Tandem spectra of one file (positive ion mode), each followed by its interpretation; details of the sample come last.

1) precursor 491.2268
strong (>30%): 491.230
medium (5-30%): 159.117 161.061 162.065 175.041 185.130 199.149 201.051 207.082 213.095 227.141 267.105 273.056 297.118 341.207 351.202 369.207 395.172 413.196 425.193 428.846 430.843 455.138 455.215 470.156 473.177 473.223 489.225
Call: Ion formula probably C26H35O9+. This scan alone may not settle the call. Eluted at 4.4 min.

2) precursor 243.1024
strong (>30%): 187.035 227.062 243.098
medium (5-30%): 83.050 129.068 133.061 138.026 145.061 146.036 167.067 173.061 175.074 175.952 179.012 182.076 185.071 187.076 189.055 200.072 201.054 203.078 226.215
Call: Precursor loses C3H6 to 201.054. Ion formula C15H15O3+; adduct and structure open. This scan alone may not settle the call. Eluted at 4.4 min.

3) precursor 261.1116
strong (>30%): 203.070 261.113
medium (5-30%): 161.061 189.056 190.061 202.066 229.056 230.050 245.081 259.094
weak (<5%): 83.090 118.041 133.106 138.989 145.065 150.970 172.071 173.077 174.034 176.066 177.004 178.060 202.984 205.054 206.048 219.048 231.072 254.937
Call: Assigned ions: 245.081 C14H13O4+, 203.070 C12H11O3+, 145.065 C10H9O+. Ion formula probably C15H17O4+. Eluted at 4.0 min.

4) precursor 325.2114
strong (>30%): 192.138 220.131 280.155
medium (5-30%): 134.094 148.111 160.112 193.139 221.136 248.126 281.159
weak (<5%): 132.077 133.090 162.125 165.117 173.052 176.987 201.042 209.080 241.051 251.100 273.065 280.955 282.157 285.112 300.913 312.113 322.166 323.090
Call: Ion formula probably C17H29N2O4+. Estimated probability 0.72. Eluted at 4.5 min.
Chance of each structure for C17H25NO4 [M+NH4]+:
  COCC(=O)N(c1c(C)cccc1C)C(C)C(=O)OC(C)C: 0.34
  not listed: 0.66

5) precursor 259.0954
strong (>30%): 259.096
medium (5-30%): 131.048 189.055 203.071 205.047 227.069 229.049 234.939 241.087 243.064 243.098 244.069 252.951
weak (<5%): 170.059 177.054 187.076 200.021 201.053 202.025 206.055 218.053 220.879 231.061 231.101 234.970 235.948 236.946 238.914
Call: Precursor loses CO to 231.101, CH4O to 227.069. Fragments: 243.064 C14H11O4+, 229.049 C13H9O4+, 227.069 C14H11O3+, 203.071 C12H11O3+, 189.055 C11H9O3+, 131.048 C9H7O+. Ion formula probably C15H15O4+. Eluted at 4.0 min.

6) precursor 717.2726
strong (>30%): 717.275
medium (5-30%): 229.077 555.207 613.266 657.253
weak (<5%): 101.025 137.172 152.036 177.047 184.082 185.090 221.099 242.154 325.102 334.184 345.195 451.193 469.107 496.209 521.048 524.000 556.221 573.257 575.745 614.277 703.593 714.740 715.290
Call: Precursor loses C2H4O2 to 657.253. Fragments: 613.266 C33H41O11+, 573.257 C27H41O13+, 521.048 C20H18NaO15+, 469.107 C22H22NaO10+. Ion formula probably C34H46NaO15+. Estimated probability 0.60. Eluted at 4.3 min.
Chance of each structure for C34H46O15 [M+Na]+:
  Nomilin glucoside, CC(=O)OC1CC(=O)OC(C)(C)C2CC(=O)C3(C)C(CCC(C)(C(OC4OC(CO)C(O)C(O)C4O)c4ccoc4)C34OC4C(=O)O)C12C: 0.10
  not listed: 0.90

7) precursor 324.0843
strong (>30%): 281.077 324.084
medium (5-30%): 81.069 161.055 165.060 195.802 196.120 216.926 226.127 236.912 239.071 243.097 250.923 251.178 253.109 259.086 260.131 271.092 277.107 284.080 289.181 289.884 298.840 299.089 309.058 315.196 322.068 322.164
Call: Precursor loses HNCO to 281.077. Ion formula C16H15NNaO5+; adduct and structure open. Another ion of the same compound would help confirm this. Some main peaks are unassigned, so the spectrum may be mixed. Eluted at 4.4 min.

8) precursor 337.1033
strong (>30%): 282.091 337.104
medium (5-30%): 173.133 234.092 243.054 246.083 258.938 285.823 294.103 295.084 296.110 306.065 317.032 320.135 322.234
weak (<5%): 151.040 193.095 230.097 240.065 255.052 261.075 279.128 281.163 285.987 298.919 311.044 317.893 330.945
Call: Ion formula probably C18H18NaO5+. Another ion of the same compound would help confirm this. Eluted at 4.5 min.

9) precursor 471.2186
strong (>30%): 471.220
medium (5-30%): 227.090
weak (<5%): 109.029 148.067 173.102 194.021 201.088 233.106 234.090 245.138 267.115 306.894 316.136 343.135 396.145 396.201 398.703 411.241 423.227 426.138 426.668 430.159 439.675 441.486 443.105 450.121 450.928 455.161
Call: Ion C21H36NaO10+, likely [M+Na]+ of C21H36O10; structure open. This scan alone may not settle the call. Estimated probability 0.92. Eluted at 4.2 min.

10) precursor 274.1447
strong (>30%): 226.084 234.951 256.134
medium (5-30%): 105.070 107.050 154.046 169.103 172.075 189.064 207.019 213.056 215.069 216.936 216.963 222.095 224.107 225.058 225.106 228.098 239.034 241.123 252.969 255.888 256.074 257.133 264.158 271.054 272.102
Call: Precursor loses H2O to 256.134. Main product ions: 256.134 C16H18NO2+, 226.084 C14H12NO2+, 224.107 C15H14NO+, 215.069 C13H11O3+, 172.075 C11H10NO+, 107.050 C7H7O+. Ion C16H20NO3+, likely [M+H]+ of C16H19NO3; structure open. Estimated probability 0.80. Eluted at 4.1 min.
Chance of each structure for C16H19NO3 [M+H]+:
  Norpluviine, COc1cc2c(cc1O)CN1CCC3=CCC(O)C2C31: 0.14
  COc1cc2c(cc1O)C1C(O)CC=C3CCN(C2)C31: 0.03
  not listed: 0.83

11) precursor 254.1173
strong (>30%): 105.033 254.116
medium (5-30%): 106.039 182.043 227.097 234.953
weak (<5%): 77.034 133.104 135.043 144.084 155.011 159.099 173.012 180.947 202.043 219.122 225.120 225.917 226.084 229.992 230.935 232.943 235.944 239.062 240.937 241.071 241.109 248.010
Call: Ion formula C16H16NO2+; adduct and structure open. This scan alone may not settle the call. Estimated probability 0.97. Eluted at 4.4 min.

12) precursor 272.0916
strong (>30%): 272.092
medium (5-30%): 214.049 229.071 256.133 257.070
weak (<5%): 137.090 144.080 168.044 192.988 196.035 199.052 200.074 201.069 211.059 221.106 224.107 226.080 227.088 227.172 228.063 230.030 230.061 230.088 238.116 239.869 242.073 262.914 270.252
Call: Ion formula C15H14NO4+; adduct and structure open. This scan alone may not settle the call. Eluted at 4.5 min.

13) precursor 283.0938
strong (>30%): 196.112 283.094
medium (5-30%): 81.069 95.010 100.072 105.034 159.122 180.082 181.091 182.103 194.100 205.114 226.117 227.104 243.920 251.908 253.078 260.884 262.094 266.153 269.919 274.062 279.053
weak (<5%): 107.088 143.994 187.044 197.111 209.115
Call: Ion formula C15H16NaO4+; adduct and structure open. Another ion of the same compound would help confirm this. Some main peaks are unassigned, so the spectrum may be mixed. Eluted at 4.0 min.

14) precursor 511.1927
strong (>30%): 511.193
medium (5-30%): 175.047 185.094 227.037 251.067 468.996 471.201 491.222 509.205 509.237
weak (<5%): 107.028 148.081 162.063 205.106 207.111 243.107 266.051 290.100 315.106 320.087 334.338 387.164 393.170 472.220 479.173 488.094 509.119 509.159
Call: Ion formula C26H32NaO9+; adduct and structure open. Another ion of the same compound would help confirm this. Eluted at 4.3 min.

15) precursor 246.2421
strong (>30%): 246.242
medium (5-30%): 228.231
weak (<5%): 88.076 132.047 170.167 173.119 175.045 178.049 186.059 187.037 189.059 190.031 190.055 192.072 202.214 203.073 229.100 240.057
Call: Precursor loses H2O to 228.231. Assigned ions: 228.231 C14H30NO+, 88.076 C4H10NO+. Ion formula C14H32NO2+; adduct and structure open. Eluted at 4.2 min.

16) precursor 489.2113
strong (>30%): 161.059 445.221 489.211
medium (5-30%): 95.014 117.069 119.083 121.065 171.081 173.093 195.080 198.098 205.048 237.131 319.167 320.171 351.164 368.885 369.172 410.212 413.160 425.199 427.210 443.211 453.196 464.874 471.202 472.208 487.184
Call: Precursor loses H2O to 471.202, CO2 to 445.221. Fragments: 471.202 C26H31O8+, 445.221 C25H33O7+, 427.210 C25H31O6+, 237.131 C10H21O6+, 161.059 C10H9O2+, 121.065 C8H9O+. Ion formula probably C26H33O9+. Estimated probability 0.84. Eluted at 4.3 min.
Chance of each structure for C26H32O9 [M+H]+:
  Limonoate A-ring-lactone, CC1(C)OC2CC(=O)OCC23C1CC(=O)C1(C)C3CCC(C)(C(O)c2ccoc2)C12OC2C(=O)O: 0.05
  isolimonoic acid, CC1(C)OCC2(C(O)CC(=O)O)C1CC(=O)C1(C)C2CCC2(C)C(c3ccoc3)OC(=O)C3OC321: 0.05
  Ichangin, CC(C)(O)C1CC(=O)C2(C)C(CCC3(C)C(c4ccoc4)OC(=O)C4OC432)C12COC(=O)CC2O: 0.03
  not listed: 0.87

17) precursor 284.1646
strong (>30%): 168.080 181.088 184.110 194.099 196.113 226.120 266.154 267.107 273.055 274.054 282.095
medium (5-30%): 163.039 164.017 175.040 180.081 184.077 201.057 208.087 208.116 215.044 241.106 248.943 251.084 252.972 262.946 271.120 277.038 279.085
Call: Precursor loses H2O to 266.154. Ion C18H22NO2+, likely [M+H]+ of C18H21NO2; structure open. Eluted at 4.4 min.

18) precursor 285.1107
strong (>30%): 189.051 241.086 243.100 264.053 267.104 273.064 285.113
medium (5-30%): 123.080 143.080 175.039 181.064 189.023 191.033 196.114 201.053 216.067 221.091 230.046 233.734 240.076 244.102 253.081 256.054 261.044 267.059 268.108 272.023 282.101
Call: Precursor loses C2H2O to 243.100. Ion formula probably C17H17O4+. This scan alone may not settle the call. Some main peaks are unassigned, so the spectrum may be mixed. Eluted at 4.4 min.

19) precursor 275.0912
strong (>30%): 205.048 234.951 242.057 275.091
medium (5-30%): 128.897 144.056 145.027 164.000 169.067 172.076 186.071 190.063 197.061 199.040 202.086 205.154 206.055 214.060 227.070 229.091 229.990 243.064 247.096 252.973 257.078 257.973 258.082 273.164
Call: Fragment formulas: 257.078 C15H13O4+, 205.048 C11H9O4+, 199.040 C12H7O3+. Ion C15H15O5+, likely [M+H]+ of C15H14O5; structure open. Estimated probability 0.82. Eluted at 4.0 min.

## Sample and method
Organism: Citrus sinensis
MS platform: maXis 4G
Preparation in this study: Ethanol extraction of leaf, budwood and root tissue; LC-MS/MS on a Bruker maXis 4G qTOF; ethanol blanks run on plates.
Extract: ethanol
Strain: Hamlin scion
Material: Roots
Title: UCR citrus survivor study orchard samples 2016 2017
